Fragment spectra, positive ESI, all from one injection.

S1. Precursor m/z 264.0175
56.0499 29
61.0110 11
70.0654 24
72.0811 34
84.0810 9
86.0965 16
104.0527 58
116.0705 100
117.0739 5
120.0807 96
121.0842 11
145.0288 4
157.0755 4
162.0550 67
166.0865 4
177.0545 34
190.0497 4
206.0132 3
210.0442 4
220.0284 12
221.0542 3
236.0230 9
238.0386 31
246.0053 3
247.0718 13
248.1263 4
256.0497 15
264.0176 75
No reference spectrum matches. No formula scored well. Neutral losses: CO2 to 220.0284. By mass alone: 70.0654 C4H8N+, 56.0499 C3H6N+. RT = 111 s

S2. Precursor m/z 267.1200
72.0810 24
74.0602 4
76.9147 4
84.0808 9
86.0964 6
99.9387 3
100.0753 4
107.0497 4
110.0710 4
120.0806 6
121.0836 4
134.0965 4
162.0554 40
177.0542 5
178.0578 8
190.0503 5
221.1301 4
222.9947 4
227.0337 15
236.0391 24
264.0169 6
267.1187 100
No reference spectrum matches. No formula scored well. By mass alone: 134.0965 C9H12N+, 120.0806 C8H10N+, 110.0710 C5H8N3+, 86.0964 C5H12N+, 84.0808 C5H10N+, 74.0602 C3H8NO+, 72.0810 C4H10N+. RT = 110 s

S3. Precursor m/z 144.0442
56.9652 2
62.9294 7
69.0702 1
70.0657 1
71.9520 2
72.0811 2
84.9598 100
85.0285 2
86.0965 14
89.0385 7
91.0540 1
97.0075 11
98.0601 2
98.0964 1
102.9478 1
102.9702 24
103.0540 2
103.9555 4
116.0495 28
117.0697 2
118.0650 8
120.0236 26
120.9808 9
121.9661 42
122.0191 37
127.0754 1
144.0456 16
Composition C9H6NO+; not identified further. This ion alone may not settle the call. Some main peaks are unassigned, so the spectrum may be mixed. RT = 113 s

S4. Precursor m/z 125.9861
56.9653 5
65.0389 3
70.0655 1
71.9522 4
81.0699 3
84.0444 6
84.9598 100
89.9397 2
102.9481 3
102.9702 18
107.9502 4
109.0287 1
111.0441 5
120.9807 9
Likely calcium adduct ion: CaC3H4NO2+. (p = 0.65). RT = 111 s

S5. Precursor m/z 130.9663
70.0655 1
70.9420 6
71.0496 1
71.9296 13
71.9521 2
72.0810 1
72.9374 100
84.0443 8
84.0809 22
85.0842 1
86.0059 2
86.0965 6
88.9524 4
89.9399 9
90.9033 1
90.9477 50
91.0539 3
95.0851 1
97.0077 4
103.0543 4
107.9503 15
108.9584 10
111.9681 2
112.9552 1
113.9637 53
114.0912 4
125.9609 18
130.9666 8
Reads as inorganic or metal-containing ion. (p = 0.80). RT = 109 s

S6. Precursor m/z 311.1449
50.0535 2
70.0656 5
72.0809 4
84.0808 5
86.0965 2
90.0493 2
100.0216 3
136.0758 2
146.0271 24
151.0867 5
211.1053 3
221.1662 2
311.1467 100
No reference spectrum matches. No formula scored well. By mass alone: 86.0965 C5H12N+, 84.0808 C5H10N+, 72.0809 C4H10N+, 70.0656 C4H8N+. RT = 104 s

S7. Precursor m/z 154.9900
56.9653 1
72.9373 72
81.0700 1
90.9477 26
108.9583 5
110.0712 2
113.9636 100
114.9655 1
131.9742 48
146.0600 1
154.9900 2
Reads as inorganic or metal-containing ion. (p = 0.80). RT = 106 s

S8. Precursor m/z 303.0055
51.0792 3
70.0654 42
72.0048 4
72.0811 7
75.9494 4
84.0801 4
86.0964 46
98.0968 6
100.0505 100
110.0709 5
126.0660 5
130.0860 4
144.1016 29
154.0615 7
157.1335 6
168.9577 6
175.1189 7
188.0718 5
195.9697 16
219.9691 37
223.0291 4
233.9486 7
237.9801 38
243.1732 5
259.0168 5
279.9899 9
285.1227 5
Reads as inorganic or metal-containing ion. A better scan would help confirm this. (p = 0.78). RT = 113 s

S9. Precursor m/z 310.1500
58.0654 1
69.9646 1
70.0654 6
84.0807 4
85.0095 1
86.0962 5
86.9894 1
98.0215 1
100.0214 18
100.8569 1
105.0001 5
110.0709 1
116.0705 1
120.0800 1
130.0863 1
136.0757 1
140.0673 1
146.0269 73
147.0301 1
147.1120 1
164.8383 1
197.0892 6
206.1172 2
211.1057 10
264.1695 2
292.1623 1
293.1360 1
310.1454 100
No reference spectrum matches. No formula scored well. By mass alone: 86.0962 C5H12N+, 84.0807 C5H10N+, 70.0654 C4H8N+. RT = 114 s

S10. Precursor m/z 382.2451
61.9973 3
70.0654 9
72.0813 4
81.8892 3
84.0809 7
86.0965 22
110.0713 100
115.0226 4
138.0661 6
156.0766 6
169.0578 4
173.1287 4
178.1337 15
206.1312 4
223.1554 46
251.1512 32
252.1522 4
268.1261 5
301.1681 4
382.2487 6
[M+H]+ of C18H31N5O4; a weak lead is CCC(C)C(NC(=O)C(NC(=O)C(N)Cc1cnc[nH]1)C(C)CC)C(=O)O or something close to it. Likely class: Polypeptides. (p = 0.52). RT = 114 s.
Annotated peaks: 70.0654 C4H8N+; 84.0809 C5H10N+; 86.0965 C5H12N+; 110.0713 C5H8N3+; 138.0661 C6H8N3O+; 156.0766 C6H10N3O2+; 173.1287 C8H17N2O2+; 178.1337 C10H16N3+; 223.1554 C11H19N4O+; 382.2487 C18H32N5O4+ precursor
Candidates for C18H31N5O4 [M+H]+, with the chance of each: CC(C)CC(NC(=O)C(CC(C)C)NC(=O)C(N)Cc1cnc[nH]1)C(=O)O (0.16); CCC(C)C(NC(=O)C(CC(C)C)NC(=O)C(N)Cc1cnc[nH]1)C(=O)O (0.08); CCC(C)C(NC(=O)C(NC(=O)C(N)Cc1cnc[nH]1)C(C)CC)C(=O)O (0.08); CCC(C)C(NC(=O)C(N)Cc1cnc[nH]1)C(=O)NC(CC(C)C)C(=O)O (0.06); other (0.62)

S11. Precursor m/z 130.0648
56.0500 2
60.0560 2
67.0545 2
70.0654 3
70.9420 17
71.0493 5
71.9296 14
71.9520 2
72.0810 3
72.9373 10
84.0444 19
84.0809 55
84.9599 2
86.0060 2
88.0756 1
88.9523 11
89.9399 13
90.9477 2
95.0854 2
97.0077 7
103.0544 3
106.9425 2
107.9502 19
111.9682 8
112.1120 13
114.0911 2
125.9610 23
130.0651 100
Tentative composition C9H8N+. This spectrum alone may not be enough to confirm it. Some main peaks are unassigned, so the spectrum may be mixed. RT = 105 s

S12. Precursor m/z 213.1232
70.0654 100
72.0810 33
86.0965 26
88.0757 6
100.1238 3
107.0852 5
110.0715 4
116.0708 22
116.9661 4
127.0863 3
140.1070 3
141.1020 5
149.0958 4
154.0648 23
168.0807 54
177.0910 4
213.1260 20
Tentative composition C10H17N2O3+. This spectrum alone may not be enough to confirm it. (p = 0.84). RT = 115 s.
Annotated peaks: 70.0654 C4H8N+; 72.0810 C4H10N+; 86.0965 C5H12N+; 88.0757 C4H10NO+; 107.0852 C8H11+; 116.0708 C5H10NO2+ loss of C5H7NO; 141.1020 C7H13N2O+ loss of C3H4O2
Candidates for C10H16N2O3 [M+H]+, with the chance of each: Pro-Pro, O=C(O)C1CCCN1C(=O)C1CCCN1 (0.44); other (0.56)

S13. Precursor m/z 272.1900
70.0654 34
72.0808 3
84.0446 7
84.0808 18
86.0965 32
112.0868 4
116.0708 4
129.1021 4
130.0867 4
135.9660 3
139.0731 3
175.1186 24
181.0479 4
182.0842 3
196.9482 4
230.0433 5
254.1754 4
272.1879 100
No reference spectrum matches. No formula scored well. By mass alone: 112.0868 C5H10N3+, 86.0965 C5H12N+, 84.0808 C5H10N+, 72.0808 C4H10N+, 70.0654 C4H8N+. RT = 114 s

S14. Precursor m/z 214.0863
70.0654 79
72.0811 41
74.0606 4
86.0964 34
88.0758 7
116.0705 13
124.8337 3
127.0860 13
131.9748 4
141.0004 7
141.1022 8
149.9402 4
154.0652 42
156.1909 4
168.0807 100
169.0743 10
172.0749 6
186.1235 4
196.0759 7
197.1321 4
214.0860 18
Composition C13H12NO2+; not identified further. RT = 113 s

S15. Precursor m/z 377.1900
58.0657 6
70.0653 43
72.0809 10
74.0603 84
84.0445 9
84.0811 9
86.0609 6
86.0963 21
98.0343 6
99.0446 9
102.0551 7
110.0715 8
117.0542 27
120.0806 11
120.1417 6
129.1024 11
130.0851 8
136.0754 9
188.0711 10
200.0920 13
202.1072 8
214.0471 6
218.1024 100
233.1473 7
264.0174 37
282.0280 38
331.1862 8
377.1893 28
Ion C16H29N2O8+, likely [M+H]+ of C16H28N2O8; structure open. (p = 0.75). RT = 116 s.
Annotated peaks: 58.0657 C3H8N+; 70.0653 C4H8N+; 72.0809 C4H10N+; 74.0603 C3H8NO+; 84.0445 C4H6NO+; 84.0811 C5H10N+; 86.0609 C4H8NO+; 86.0963 C5H12N+; 99.0446 C5H7O2+; 102.0551 C4H8NO2+; 117.0542 C5H9O3+; 120.0806 C8H10N+; 129.1024 C6H13N2O+; 136.0754 C8H10NO+; 188.0711 C11H10NO2+; 200.0920 C9H14NO4+; 202.1072 C9H16NO4+; 218.1024 C9H16NO5+; 331.1862 C15H27N2O6+ loss of CH2O2; 377.1893 C16H29N2O8+ precursor

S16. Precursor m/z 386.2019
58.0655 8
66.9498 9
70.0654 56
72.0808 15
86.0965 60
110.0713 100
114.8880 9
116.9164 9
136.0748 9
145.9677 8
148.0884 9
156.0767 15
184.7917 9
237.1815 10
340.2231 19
Tentative composition C16H28N5O6+. A better scan would help confirm this. (p = 0.63). RT = 109 s.
Annotated peaks: 58.0655 C3H8N+; 70.0654 C4H8N+; 72.0808 C4H10N+; 86.0965 C5H12N+; 110.0713 C5H8N3+; 136.0748 C8H10NO+; 156.0767 C6H10N3O2+; 237.1815 C10H25N2O4+

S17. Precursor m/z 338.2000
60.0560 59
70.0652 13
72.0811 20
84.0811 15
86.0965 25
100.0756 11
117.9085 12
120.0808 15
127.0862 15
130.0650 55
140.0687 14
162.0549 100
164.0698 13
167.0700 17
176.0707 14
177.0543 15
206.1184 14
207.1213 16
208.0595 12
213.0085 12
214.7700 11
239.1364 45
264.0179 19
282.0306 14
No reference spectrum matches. No formula scored well. By mass alone: 130.0650 C9H8N+, 120.0808 C8H10N+, 100.0756 C5H10NO+, 86.0965 C5H12N+, 84.0811 C5H10N+, 72.0811 C4H10N+, 70.0652 C4H8N+. RT = 106 s

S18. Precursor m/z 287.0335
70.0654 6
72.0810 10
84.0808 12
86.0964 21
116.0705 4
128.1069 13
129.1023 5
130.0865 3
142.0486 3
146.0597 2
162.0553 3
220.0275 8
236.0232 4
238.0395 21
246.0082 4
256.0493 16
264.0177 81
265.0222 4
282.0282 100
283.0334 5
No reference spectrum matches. No formula scored well. By mass alone: 86.0964 C5H12N+, 84.0808 C5H10N+, 72.0810 C4H10N+, 70.0654 C4H8N+. RT = 110 s

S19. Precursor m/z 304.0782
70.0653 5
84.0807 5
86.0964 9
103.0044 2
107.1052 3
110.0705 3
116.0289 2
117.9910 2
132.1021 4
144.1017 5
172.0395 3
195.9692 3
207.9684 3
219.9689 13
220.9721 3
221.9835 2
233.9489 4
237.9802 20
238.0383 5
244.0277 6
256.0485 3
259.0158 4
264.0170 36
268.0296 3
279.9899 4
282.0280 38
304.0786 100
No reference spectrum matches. No formula scored well. By mass alone: 144.1017 C7H14NO2+, 132.1021 C6H14NO2+, 86.0964 C5H12N+, 84.0807 C5H10N+, 70.0653 C4H8N+. RT = 105 s

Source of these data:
Organism or sample type: Homo sapiens
Mass spectrometer: Q Exactive
Preparation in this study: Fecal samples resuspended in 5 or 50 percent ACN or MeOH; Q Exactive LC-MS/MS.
Sample metadata: material: feces; extract: 50% acetonitrile
Study: Fecal characterization test dataset
